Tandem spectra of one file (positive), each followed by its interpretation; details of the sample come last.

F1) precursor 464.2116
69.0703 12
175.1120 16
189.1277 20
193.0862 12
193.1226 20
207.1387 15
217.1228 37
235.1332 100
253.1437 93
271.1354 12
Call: Low-mass fragments fit 69.0703 C5H9+. Candidate ion formulas, none certain: C24H34NO6S+ (94% of fragment height). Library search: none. tR 2.5 min.

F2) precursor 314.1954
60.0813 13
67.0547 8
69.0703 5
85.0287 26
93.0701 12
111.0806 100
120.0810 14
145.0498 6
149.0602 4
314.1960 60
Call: Tentative composition C16H28NO5+. This scan alone may not settle the call. tR 2.5 min.
Annotated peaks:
- 314.1960 C16H28NO5+ (precursor)
- 149.0602 C9H9O2+ (loss of C7H19NO3)
- 145.0498 C6H9O4+ (loss of C10H19NO)
- 120.0810 C8H10N+ (loss of C8H18O5)
- 111.0806 C7H11O+
- 93.0701 C7H9+
- 85.0287 C4H5O2+
- 69.0703 C5H9+
- 67.0547 C5H7+
- 60.0813 C3H10N+

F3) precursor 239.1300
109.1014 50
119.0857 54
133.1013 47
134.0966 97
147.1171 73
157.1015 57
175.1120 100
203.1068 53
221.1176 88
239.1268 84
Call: Low-mass fragments fit 147.1171 C11H15+, 134.0966 C9H12N+, 133.1013 C10H13+, 119.0857 C9H11+, 109.1014 C8H13+. No confident formula. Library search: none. tR 2.5 min.

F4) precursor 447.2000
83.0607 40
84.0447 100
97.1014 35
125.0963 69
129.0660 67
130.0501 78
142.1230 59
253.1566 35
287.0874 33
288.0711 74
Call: Tentative composition C19H31N2O10+. tR 2.5 min.
Annotated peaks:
- 288.0711 C11H14NO8+ (loss of C8H17NO2)
- 287.0874 C11H15N2O7+ (loss of C8H16O3)
- 142.1230 C8H16NO+
- 130.0501 C5H8NO3+
- 129.0660 C5H9N2O2+
- 125.0963 C8H13O+
- 97.1014 C7H13+
- 84.0447 C4H6NO+
- 83.0607 C4H7N2+

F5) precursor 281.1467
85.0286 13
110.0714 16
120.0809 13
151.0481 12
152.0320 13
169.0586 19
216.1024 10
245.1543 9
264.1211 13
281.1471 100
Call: Likely Gln-C7:0, CCCCCCC(=O)NC(CCC(N)=O)C(=O)O or a close isomer (C12H22N2O4, [M+Na]+). Class: Carboxylic acids and derivatives. tR 2.5 min.
Annotated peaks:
- 281.1471 C12H22N2NaO4+ (precursor)
- 264.1211 C12H19NNaO4+ (loss of NH3)
- 169.0586 C5H10N2NaO3+ (loss of C7H12O)
- 152.0320 C5H7NNaO3+ (loss of C7H15NO)
- 151.0481 C5H8N2NaO2+ (loss of C7H14O2)
- 120.0809 C8H10N+ (loss of C4H12NNaO4)
- 85.0286 C4H5O2+ (loss of C8H17N2NaO2)
Structure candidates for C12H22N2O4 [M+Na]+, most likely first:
- Gln-C7:0, CCCCCCC(=O)NC(CCC(N)=O)C(=O)O 0.11
- not listed 0.89

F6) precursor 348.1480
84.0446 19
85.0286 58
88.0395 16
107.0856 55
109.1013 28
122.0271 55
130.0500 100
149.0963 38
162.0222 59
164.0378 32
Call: C15H26NO6S+; most likely C15H25NO6S as [M+H]+. No structure assigned. This scan alone may not settle the call. tR 2.5 min.
Annotated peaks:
- 164.0378 C5H10NO3S+ (loss of C10H16O3)
- 162.0222 C5H8NO3S+ (loss of C10H18O3)
- 149.0963 C10H13O+ (loss of C5H13NO5S)
- 130.0500 C5H8NO3+
- 122.0271 C3H8NO2S+
- 109.1013 C8H13+
- 107.0856 C8H11+
- 88.0395 C3H6NO2+
- 85.0286 C4H5O2+
- 84.0446 C4H6NO+

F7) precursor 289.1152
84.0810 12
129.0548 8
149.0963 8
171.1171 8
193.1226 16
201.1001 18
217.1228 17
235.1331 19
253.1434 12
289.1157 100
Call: Tentative composition C13H18N2NaO4+. Another ion of the same compound would help confirm this. tR 2.5 min.
Annotated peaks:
- 289.1157 C13H18N2NaO4+ (precursor)
- 201.1001 C10H14N2NaO+ (loss of C3H4O3)
- 193.1226 C12H17O2+ (loss of CHN2NaO2)
- 149.0963 C10H13O+ (loss of C3H5N2NaO3)
- 129.0548 C6H9O3+ (loss of C7H9N2NaO)
- 84.0810 C5H10N+

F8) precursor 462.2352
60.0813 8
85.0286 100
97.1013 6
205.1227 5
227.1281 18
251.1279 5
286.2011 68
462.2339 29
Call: C21H36NO10+; most likely C21H35NO10 as [M+H]+. No structure assigned. tR 2.5 min.
Annotated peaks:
- 462.2339 C21H36NO10+ (precursor)
- 286.2011 C15H28NO4+ (loss of C6H8O6)
- 251.1279 C14H19O4+
- 227.1281 C12H19O4+
- 205.1227 C13H17O2+
- 97.1013 C7H13+
- 85.0286 C4H5O2+
- 60.0813 C3H10N+

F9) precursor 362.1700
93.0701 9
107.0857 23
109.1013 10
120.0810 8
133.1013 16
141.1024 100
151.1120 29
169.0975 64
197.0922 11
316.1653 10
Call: Tentative composition C18H24N3O5+. Class: Carboxylic acids and derivatives. This scan alone may not settle the call. tR 2.6 min.
Annotated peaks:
- 316.1653 C17H22N3O3+ (loss of CH2O2)
- 197.0922 C9H13N2O3+ (loss of C9H11NO2)
- 169.0975 C8H13N2O2+ (loss of C10H11NO3)
- 151.1120 C10H15O+
- 141.1024 C7H13N2O+
- 133.1013 C10H13+
- 120.0810 C8H10N+
- 109.1013 C8H13+
- 107.0857 C8H11+
- 93.0701 C7H9+
Structure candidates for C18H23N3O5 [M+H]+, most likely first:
- CC(C)C1N=C(O)C(CC(=O)NC(Cc2ccccc2)C(=O)O)N=C1O (in silico) 0.11
- not listed 0.89

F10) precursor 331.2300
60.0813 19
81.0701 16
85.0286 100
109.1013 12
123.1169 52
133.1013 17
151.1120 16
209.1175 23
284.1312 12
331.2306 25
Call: A weak lead: CAR 10:1;O, C17H31NO5, [M+H]+. The selected precursor is its M+1 isotope peak. tR 2.6 min.

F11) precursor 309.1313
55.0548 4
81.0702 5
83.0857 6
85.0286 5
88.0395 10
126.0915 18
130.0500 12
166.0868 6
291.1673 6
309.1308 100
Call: Tentative composition C14H22NaO6+. Another ion of the same compound would help confirm this. tR 2.6 min.

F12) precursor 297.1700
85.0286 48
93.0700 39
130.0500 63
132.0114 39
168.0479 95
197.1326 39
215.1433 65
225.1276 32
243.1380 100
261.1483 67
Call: Tentative composition C16H25O5+. This scan alone may not settle the call. tR 2.6 min.
Annotated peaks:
- 261.1483 C16H21O3+ (loss of 2 H2O)
- 243.1380 C16H19O2+ (loss of 3 H2O)
- 225.1276 C16H17O+ (loss of H8O4)
- 215.1433 C15H19O+ (loss of CH6O4)
- 197.1326 C15H17+ (loss of CH8O5)
- 93.0700 C7H9+
- 85.0286 C4H5O2+

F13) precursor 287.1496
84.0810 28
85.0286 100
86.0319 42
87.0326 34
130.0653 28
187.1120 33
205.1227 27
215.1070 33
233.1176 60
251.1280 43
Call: Losses from the precursor: 2 H2O to 251.1280, 3 H2O to 233.1176. Low-mass fragments fit 130.0653 C9H8N+, 85.0286 C4H5O2+, 84.0810 C5H10N+. Possible markers: 130.0653 (indole methylene), 84.0810 (lysine or pipecolate immonium). No confident formula. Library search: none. tR 2.6 min.

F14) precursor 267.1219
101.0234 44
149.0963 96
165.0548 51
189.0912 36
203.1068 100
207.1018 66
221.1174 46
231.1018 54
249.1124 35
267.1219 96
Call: Tentative composition C12H20NaO5+. Another ion of the same compound would help confirm this. tR 2.6 min.
Annotated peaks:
- 267.1219 C12H20NaO5+ (precursor)
- 207.1018 C12H15O3+ (loss of H5NaO2)
- 189.0912 C12H13O2+ (loss of H7NaO3)
- 165.0548 C9H9O3+ (loss of C3H11NaO2)
- 149.0963 C10H13O+ (loss of C2H7NaO4)
- 101.0234 C4H5O3+ (loss of C8H15NaO2)

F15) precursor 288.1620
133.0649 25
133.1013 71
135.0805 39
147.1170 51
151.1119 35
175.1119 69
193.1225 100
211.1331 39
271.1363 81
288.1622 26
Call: Losses from the precursor: NH3 to 271.1363. Candidate ion formulas, none certain: C14H26NO3S+ (100% of fragment height). Under C14H26NO3S+: assigned ions: 271.1363 C14H23O3S+, 211.1331 C12H19O3+, 193.1225 C12H17O2+, 175.1119 C12H15O+, 151.1119 C10H15O+, 147.1170 C11H15+, 135.0805 C9H11O+, 133.1013 C10H13+, 133.0649 C9H9O+. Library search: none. tR 2.7 min.

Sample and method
Source: Homo sapiens
MS platform: Q Exactive
Study design: Metabolomics of human urine, feces and swabs of skin, oral, nasal, anal and vaginal sites from women living along an urbanization gradient, from jungle villages to the city. The design compares rural and urban living within each body site.
Run details: extract: methanol; clinical group: healthy; material: urine; method: C18 positive ESI, Q Exactive
Title: Amerindians UrbanizationGradient
Repository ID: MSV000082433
